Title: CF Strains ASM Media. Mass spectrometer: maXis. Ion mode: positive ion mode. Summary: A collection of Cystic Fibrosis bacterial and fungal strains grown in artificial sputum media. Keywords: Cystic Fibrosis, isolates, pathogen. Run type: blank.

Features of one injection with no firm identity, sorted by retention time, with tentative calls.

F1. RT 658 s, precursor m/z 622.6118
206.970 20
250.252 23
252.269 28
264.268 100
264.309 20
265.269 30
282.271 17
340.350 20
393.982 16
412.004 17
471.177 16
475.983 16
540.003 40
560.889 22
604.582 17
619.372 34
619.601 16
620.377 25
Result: A weak lead: Cer 40:1;O2, C40H79NO3, [M+H]+.

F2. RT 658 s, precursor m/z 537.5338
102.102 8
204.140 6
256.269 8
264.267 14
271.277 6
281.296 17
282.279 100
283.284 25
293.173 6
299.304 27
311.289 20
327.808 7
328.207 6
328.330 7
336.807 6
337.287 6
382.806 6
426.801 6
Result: Ion formula probably C34H69N2O2+. Confidence 0.51.
Assigned peaks: 264.267: C18H34N+ | 271.277: C16H35N2O+ | 281.296: C18H37N2+ | 282.279: C18H36NO+ | 299.304: C18H39N2O+
Chance of each structure for C34H68N2O2 [M+H]+: N-[2-(hexadecanoylamino)ethyl]hexadecanamide, CCCCCCCCCCCCCCCC(=O)NCCNC(=O)CCCCCCCCCCCCCCC: 0.20 | 2-hexyl-N-[2-(2-hexyldecanoylamino)ethyl]decanamide, CCCCCCCCC(CCCCCC)C(=O)NCCNC(=O)C(CCCCCC)CCCCCCCC: 0.04 | not listed: 0.76

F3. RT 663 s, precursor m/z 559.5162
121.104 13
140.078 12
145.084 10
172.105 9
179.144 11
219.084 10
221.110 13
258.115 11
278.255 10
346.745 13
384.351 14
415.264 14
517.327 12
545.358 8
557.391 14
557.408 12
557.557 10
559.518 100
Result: Ion formula probably C34H68N2NaO2+. This ion alone may not settle the call.

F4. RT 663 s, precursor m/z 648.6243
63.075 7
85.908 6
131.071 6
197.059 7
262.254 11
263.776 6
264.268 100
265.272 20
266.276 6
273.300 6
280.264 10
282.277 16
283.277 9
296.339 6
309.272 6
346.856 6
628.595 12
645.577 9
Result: Ion formula probably C42H82NO3+. Confidence 0.57.
Assigned peaks: 131.071: C6H11O3+ | 262.254: C18H32N+ | 264.268: C18H34N+ | 280.264: C18H34NO+

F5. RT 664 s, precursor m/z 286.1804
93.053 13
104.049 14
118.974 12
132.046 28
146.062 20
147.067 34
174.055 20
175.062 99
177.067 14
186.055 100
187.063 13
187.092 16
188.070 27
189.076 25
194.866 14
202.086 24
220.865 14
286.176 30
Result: Ion C18H24NO2+, likely [M+H]+ of C18H23NO2; structure open. Confidence 0.80.
Assigned peaks: 104.049: C7H6N+ | 174.055: C10H8NO2+ | 186.055: C11H8NO2+ | 188.070: C11H10NO2+ (loss of C7H14) | 202.086: C12H12NO2+ (loss of C6H12)
Chance of each structure for C18H23NO2 [M+H]+: 1-hydroxy-2-(non-1-en-1-yl)quinolin-4-one, CCCCCCCC=Cc1cc(=O)c2ccccc2n1O: 0.13 | 1-hydroxy-2-[(E)-non-2-enyl]quinolin-4-one, CCCCCCC=CCc1cc(=O)c2ccccc2n1O: 0.03 | not listed: 0.84

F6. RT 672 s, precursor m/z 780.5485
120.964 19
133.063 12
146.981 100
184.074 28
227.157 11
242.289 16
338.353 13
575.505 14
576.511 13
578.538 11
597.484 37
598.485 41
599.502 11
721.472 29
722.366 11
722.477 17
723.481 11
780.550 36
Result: Probably PC 34:2, C42H80NO8P, as [M+Na]+. Confidence 0.90.
Assigned peaks: 133.063: C7H10NaO+ | 146.981: C2H5NaO4P+ | 722.477: C38H70NNaO8P+ (loss of C4H10) | 780.550: precursor

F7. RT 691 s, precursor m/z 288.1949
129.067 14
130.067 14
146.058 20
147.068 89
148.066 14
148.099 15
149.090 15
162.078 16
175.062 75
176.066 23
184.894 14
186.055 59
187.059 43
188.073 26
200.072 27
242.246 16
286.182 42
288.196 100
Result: The ion is C18H26NO2+. Much of the strong signal is not assigned to this ion.

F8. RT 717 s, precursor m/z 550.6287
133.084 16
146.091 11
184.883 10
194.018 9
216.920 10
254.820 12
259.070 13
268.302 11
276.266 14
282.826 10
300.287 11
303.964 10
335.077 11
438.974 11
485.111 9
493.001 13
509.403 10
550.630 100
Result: Ion formula probably C38H80N+.

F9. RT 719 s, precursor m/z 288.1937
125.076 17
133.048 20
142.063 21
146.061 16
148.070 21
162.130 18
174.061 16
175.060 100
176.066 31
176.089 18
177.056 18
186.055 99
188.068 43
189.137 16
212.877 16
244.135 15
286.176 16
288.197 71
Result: The ion is C18H26NO2+. This scan alone may not settle the call. Much of the strong signal is not assigned to this ion.

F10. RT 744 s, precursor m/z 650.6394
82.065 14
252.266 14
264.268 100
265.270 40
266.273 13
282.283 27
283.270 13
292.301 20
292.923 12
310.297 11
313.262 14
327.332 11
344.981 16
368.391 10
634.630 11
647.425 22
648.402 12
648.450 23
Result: Ion formula probably C42H84NO3+. This scan alone may not settle the call. Much of the strong signal is not assigned to this ion.

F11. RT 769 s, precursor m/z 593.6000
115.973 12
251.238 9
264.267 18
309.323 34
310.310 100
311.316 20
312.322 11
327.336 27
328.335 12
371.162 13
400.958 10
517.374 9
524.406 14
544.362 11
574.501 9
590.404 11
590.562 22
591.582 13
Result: Ion C38H77N2O2+, likely [M+H]+ of C38H76N2O2; structure open.

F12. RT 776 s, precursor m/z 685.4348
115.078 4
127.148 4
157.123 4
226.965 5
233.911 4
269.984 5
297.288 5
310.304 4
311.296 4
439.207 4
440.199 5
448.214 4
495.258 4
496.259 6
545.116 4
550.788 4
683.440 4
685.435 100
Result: The ion is C42H63NaO4P+. This ion alone may not settle the call.

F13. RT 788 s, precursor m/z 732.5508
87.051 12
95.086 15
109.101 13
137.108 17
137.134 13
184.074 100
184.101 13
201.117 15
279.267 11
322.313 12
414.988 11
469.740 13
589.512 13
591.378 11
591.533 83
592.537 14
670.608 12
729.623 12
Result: Ion formula probably C40H79NO8P+. Likely class: Glycerophospholipids. Confidence 0.87.
Assigned peaks: 95.086: C7H11+ | 109.101: C8H13+ | 137.134: C10H17+ | 279.267: C19H35O+ | 322.313: C21H40NO+ | 591.533: C38H71O4+

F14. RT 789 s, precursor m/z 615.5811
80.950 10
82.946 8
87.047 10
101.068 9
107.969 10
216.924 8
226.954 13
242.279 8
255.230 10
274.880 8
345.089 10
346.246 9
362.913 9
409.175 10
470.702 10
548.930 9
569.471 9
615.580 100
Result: Ion formula probably C38H76N2NaO2+. This ion alone may not settle the call.

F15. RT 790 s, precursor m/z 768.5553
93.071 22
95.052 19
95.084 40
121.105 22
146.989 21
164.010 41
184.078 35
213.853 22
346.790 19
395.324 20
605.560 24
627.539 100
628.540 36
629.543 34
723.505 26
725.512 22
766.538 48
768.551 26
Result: Ion formula probably C43H79NO8P+.

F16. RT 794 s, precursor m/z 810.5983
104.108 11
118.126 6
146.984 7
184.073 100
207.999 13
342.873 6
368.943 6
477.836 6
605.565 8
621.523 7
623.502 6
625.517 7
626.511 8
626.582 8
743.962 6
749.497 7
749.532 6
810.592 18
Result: Probably PC 38:4, C46H84NO8P, as [M+H]+. Confidence 0.81.
Assigned peaks: 104.108: C5H14NO+ | 146.984: C4H4O4P+ | 621.523: C35H74O6P+ | 623.502: C34H72O7P+ | 810.592: precursor

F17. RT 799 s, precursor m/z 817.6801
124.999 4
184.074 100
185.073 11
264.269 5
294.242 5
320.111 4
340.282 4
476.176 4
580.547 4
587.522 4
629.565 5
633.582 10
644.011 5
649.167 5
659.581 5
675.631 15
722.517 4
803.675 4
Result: Ion formula probably C46H94N2O7P+. Confidence 0.74.
Assigned peaks: 264.269: C18H34N+ | 294.242: C18H32NO2+ | 629.565: C38H78O4P+

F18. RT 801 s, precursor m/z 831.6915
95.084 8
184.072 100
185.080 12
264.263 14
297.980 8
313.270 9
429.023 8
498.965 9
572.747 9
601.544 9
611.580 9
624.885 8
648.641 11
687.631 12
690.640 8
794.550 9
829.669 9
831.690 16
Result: A weak lead: SM 42:1;O3, C47H95N2O7P, [M+H]+. Confidence 0.57.
Assigned peaks: 185.080: C9H13O4+ | 648.641: C46H82N+ | 690.640: C44H84NO4+ | 831.690: precursor
